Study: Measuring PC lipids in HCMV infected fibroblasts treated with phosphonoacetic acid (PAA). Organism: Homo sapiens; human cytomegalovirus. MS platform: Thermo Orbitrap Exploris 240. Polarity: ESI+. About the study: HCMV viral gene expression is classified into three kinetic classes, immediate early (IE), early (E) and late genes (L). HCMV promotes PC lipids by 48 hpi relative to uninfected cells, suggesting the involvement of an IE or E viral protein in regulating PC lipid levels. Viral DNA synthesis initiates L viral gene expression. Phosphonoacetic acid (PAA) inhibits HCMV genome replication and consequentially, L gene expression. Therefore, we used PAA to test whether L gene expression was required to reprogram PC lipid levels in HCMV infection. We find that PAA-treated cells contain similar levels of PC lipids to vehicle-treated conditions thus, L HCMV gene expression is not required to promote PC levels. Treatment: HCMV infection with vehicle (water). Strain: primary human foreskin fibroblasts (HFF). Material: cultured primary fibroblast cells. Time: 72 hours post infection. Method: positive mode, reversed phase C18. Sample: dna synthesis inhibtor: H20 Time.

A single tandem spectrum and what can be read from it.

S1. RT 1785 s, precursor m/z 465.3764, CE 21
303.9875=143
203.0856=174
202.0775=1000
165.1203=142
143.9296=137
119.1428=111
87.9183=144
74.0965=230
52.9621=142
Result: Ion formula probably C28H50NO4+. The selected precursor is its M+1 isotope peak. The spectrum may be mixed.
